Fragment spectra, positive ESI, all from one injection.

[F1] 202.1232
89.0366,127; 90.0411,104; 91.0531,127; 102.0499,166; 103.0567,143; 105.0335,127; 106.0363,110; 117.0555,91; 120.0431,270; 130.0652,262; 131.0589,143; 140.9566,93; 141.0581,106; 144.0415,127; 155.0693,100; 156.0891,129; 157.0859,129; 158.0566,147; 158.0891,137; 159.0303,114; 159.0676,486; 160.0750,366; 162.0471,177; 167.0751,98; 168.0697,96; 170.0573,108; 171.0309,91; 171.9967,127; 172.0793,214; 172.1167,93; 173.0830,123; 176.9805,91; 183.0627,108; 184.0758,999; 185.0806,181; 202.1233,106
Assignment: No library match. No confident formula. Neutral losses: C3H6 to 160.0750. Small ions: 130.0652 C9H8N+. Commonly read as 130.0652 (indole methylene), though other structures fit. Elutes at 230 s.

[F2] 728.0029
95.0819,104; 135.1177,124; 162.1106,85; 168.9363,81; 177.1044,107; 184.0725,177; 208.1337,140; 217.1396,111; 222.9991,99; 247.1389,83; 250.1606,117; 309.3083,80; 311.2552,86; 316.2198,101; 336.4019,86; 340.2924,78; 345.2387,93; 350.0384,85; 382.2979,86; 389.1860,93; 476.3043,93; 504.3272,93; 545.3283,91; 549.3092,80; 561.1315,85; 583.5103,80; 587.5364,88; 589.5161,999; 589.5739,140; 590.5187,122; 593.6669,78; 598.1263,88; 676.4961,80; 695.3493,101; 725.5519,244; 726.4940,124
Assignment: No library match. No confident formula. Small ions: 135.1177 C10H15+. Elutes at 414 s.

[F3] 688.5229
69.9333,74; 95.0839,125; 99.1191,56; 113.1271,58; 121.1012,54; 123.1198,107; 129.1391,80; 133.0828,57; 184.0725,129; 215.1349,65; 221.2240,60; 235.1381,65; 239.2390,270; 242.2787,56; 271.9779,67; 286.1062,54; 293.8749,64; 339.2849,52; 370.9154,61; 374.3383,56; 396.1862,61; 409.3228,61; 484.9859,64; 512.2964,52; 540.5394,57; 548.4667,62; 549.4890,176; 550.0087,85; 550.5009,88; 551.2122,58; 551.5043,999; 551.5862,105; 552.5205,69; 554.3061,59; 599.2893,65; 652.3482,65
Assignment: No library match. No confident formula. Small ions: 129.1391 C7H17N2+, 121.1012 C9H13+. Elutes at 451 s.

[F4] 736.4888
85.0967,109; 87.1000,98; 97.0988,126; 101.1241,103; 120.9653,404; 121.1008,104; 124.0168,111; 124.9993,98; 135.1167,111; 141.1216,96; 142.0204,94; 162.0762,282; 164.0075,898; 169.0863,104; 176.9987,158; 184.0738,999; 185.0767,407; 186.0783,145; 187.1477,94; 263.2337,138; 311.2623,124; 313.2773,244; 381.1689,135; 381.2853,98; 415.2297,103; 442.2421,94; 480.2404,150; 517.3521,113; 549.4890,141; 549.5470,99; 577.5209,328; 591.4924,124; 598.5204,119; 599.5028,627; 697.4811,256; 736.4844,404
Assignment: Tentative composition C39H72NNaO8P+. Elutes at 561 s.
Peak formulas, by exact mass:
121.1008: C9H13+
135.1167: C10H15+
162.0762: C6H12NO4+
164.0075: C2H8NNaO4P+
169.0863: C9H13O3+
187.1477: C14H19+
577.5209: C37H69O4+
736.4844: precursor

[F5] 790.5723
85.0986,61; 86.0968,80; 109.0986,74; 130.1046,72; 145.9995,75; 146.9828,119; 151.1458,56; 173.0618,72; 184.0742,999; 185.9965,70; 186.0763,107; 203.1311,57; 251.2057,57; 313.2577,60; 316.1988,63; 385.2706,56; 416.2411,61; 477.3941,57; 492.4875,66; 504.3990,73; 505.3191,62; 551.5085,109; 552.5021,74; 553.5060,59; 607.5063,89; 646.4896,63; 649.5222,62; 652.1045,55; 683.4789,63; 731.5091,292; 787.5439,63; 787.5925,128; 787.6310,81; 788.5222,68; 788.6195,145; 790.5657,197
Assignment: Likely formula C46H82NO8P ([M+H-H2O]+, ion C46H81NO7P+). Elutes at 579 s.
Peak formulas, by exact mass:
86.0968: C5H12N+
145.9995: C4H5NO3P+
146.9828: C4H4O4P+
477.3941: C30H53O4+
646.4896: C39H69NO4P+
649.5222: C43H69O4+
790.5657: precursor

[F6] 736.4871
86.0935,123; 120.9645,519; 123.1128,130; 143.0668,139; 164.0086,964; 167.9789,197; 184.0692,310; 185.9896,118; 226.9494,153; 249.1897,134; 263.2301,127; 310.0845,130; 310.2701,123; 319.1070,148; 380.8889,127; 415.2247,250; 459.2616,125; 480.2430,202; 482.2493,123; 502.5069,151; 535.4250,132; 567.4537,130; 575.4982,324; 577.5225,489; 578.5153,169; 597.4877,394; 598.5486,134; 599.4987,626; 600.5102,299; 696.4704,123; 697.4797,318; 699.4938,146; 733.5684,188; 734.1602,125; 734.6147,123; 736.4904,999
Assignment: Tentatively the lipid PE 34:3 (C39H72NO8P, [M+Na]+). Elutes at 703 s.
Peak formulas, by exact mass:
143.0668: C5H12NaO3+
164.0086: C2H8NNaO4P+
310.2701: C17H37NNaO2+
415.2247: C21H36O6P+
459.2616: C25H41NaO4P+
480.2430: C23H40NNaO6P+
578.5153: C36H68NO4+
599.4987: C37H68NaO4+
699.4938: C39H72O8P+ (NNa lost)
736.4904: precursor

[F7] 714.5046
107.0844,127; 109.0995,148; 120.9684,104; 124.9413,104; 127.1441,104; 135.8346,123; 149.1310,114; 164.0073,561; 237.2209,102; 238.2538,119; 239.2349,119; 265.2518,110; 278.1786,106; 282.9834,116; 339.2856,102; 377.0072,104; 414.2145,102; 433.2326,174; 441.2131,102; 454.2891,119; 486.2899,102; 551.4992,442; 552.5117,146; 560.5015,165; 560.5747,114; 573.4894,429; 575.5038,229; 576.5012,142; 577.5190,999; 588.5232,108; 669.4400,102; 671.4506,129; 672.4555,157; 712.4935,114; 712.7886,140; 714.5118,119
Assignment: Tentatively the lipid PE 32:0 (C37H74NO8P, [M+Na]+). Elutes at 766 s.
Peak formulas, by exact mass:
107.0844: C8H11+
120.9684: C2H2O4P+
149.1310: C11H17+
164.0073: C2H8NNaO4P+
237.2209: C16H29O+
238.2538: C16H32N+
239.2349: C16H31O+
265.2518: C18H33O+
454.2891: C21H45NO7P+
486.2899: C23H46NNaO6P+
576.5012: C36H66NO4+
669.4400: C35H67NaO8P+ (C2H7N lost)
672.4555: C34H68NNaO8P+ (C3H6 lost)

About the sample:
Study organism: Homo sapiens
MS platform: maXis
Study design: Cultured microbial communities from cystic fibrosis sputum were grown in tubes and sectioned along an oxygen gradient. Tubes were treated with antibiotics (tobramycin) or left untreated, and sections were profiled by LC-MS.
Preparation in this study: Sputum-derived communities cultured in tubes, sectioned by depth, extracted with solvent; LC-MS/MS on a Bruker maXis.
This injection: treatment: untreated; material: sputum culture section
Project: 3D WinCF Tubes
Keywords: cystic fibrosis
